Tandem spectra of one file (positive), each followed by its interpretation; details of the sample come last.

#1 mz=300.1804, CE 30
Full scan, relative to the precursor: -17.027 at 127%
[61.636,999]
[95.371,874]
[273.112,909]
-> Tentative composition C15H26NO5+. A better scan would help confirm this. Some main peaks are unassigned, so the spectrum may be mixed. RT 7.5 min.

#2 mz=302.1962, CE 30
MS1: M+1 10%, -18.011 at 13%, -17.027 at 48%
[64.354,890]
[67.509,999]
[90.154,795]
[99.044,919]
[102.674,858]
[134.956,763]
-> Tentative composition C15H28NO5+. A better scan would help confirm this. Some main peaks are unassigned, so the spectrum may be mixed. RT 7.5 min.

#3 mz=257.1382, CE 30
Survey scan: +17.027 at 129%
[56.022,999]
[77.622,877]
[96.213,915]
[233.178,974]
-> Tentative composition C13H21O5+. Another ion of the same compound would help confirm this. Some main peaks are unassigned, so the spectrum may be mixed. RT 7.5 min.

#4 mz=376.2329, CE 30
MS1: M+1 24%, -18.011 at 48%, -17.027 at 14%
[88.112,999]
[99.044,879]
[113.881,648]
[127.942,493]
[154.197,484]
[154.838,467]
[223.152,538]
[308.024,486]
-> Tentative composition C18H34NO7+. A better scan would help confirm this. Some main peaks are unassigned, so the spectrum may be mixed. RT 7.5 min.

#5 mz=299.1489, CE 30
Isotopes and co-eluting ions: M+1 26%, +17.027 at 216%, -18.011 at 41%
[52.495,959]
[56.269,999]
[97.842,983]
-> Tentative composition C15H23O6+. Another ion of the same compound would help confirm this. Some main peaks are unassigned, so the spectrum may be mixed. RT 7.5 min.

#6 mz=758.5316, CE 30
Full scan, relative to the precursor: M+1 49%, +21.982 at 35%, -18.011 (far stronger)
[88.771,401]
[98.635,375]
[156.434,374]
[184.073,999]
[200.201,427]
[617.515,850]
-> Tentative composition C41H77NO9P+. RT 7.5 min.

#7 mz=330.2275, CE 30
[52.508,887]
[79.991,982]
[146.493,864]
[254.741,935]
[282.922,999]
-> Tentative composition C17H32NO5+. Some main peaks are unassigned, so the spectrum may be mixed. The spectrum may be mixed. RT 7.5 min.

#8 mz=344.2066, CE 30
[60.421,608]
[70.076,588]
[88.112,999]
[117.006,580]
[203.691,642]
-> Tentative composition C17H30NO6+. Another ion of the same compound would help confirm this. Some main peaks are unassigned, so the spectrum may be mixed. The spectrum may be mixed. RT 7.5 min.

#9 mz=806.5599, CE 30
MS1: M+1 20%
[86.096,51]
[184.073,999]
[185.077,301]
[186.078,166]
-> Probably PC 38:7, C46H78NO8P, as [M+H]+. What was isolated is the M+2 isotope of that ion. RT 7.5 min.

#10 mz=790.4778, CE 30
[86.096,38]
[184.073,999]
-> Probably PC 34:5, C42H74NO8P, as [M+K]+. Another ion of the same compound would help confirm this. The spectrum may be mixed. RT 7.5 min.

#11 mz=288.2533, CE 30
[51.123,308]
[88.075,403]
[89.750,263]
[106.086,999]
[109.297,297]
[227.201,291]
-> [M+H]+ of C16H33NO3: Lauryl diethanolamide, CCCCCCCCCCCC(=O)N(CCO)CCO, or an isomer much like it. The spectrum may be mixed. RT 7.5 min.
Peak assignments: 88.075 C4H10NO+ | 106.086 C4H12NO2+ | 227.201 C14H27O2+
Chance of each structure for C16H33NO3 [M+H]+: Lauryl diethanolamide, CCCCCCCCCCCC(=O)N(CCO)CCO 0.16 | none of these 0.84

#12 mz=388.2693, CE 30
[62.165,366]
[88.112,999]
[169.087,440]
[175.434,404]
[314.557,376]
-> Tentative composition C20H38NO6+. A better scan would help confirm this. The spectrum may be mixed. RT 7.5 min.

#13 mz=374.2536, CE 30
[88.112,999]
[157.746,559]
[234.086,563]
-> Tentative composition C19H36NO6+. A better scan would help confirm this. Some main peaks are unassigned, so the spectrum may be mixed. The spectrum may be mixed. RT 7.5 min.

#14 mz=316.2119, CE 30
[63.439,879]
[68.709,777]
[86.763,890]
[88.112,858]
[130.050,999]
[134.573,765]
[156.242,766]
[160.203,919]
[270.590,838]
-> Tentative composition C16H30NO5+. Some main peaks are unassigned, so the spectrum may be mixed. The spectrum may be mixed. RT 7.5 min.

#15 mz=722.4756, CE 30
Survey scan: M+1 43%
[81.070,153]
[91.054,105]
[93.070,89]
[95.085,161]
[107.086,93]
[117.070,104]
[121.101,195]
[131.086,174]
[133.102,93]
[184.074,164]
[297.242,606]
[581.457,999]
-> Ion formula C40H69NO8P+; adduct and structure open. RT 7.5 min.
Peak assignments: 81.070 C6H9+ | 91.054 C7H7+ | 93.070 C7H9+ | 95.085 C7H11+ | 107.086 C8H11+ | 117.070 C9H9+ | 121.101 C9H13+ | 131.086 C10H11+ | 133.102 C10H13+ | 297.242 C18H33O3+

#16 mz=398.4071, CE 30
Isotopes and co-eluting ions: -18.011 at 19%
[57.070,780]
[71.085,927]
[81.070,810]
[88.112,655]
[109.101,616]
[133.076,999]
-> Tentative composition C26H53O2+. What was isolated is the M+1 isotope of that ion. RT 7.5 min.

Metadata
Sample origin: Caenorhabditis elegans
Instrument: Thermo Orbitrap ID-X Tribrid
Study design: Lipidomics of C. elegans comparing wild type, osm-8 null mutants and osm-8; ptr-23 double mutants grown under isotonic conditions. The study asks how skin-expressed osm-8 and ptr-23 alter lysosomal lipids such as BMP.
Run details: method: positive mode lipidomics, C18; medium: NGM plates with OP50, 51 mM NaCl; material: whole worms (day 1 adults); time: day 1 adult; genotype: wild type
Data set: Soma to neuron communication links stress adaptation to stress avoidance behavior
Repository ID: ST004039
